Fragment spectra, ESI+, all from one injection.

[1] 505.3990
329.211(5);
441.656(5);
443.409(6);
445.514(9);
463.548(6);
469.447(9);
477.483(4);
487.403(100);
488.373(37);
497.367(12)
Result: Best ion formula, uncertain: C30H53N2O4+. Some main peaks are unassigned, so the spectrum may be mixed. It comes off at 3003 s.

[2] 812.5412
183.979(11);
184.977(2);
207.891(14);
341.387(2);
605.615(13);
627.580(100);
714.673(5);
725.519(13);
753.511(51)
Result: Best ion formula, uncertain: C44H79NO10P+. It comes off at 3257 s.

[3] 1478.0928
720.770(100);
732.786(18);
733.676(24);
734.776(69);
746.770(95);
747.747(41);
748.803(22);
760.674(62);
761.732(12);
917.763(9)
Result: Best ion formula, uncertain: C82H156N2NaO14P2+. This ion alone may not settle the call. Some main peaks are unassigned, so the spectrum may be mixed. It comes off at 3462 s.

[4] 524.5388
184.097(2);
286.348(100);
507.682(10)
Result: Best ion formula, uncertain: C34H70NO2+. Some main peaks are unassigned, so the spectrum may be mixed. It comes off at 3522 s.

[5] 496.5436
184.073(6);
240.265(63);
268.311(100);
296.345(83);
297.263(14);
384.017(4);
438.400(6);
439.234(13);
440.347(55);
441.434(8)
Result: Best ion formula, uncertain: C33H70NO+. It comes off at 3879 s.

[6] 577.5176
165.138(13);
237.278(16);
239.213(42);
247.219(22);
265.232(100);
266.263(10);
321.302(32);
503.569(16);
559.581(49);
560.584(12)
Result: Composition C37H69O4+; not identified further. A better scan would help confirm this. Some main peaks are unassigned, so the spectrum may be mixed. It comes off at 4026 s.

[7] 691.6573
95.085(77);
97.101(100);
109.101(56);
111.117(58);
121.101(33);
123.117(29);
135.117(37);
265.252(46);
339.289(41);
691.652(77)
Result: Tentative formulas, best first: C45H87O4+ 0.84. Top candidate: [M+H]+ of C45H86O4. Under C45H87O4+: fragments: 339.289 C21H39O3+, 265.252 C18H33O+, 135.117 C10H15+, 123.117 C9H15+, 121.101 C9H13+, 111.117 C8H15+, 109.101 C8H13+, 97.101 C7H13+, 95.085 C7H11+. It comes off at 4093 s.

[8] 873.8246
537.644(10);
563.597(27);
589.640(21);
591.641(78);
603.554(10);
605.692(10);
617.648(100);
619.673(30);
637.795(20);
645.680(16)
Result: Best ion formula, uncertain: C57H109O5+. It comes off at 4384 s.

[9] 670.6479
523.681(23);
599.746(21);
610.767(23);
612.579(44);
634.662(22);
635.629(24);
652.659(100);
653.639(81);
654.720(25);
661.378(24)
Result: Best ion formula, uncertain: C45H84NO2+. It comes off at 4458 s.

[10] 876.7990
549.587(3);
575.624(7);
577.592(100) (C39H77O2+);
579.688(3);
603.704(44);
605.745(7);
817.771(2);
858.129(4);
858.964(4);
859.847(11)
Result: Best ion formula, uncertain: C55H106NO6+. It comes off at 4496 s.

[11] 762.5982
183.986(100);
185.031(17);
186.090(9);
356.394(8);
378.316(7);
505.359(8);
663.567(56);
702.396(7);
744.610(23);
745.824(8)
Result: Best ion formula, uncertain: C42H85NO8P+. It comes off at 4579 s.

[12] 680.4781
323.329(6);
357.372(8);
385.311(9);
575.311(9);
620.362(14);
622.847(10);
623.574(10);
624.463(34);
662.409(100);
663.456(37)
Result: Best ion formula, uncertain: C42H67NO4P+. This ion alone may not settle the call. Some main peaks are unassigned, so the spectrum may be mixed. It comes off at 4587 s.

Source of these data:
Source: Homo sapiens
Mass spectrometer: LTQ Orbitrap Velos
Material: Calu-3 2B4 cells
Method: lipidomics, positive mode
Time: 3 hours
Treatment: MERS-CoV delta35 mutant infection
Project: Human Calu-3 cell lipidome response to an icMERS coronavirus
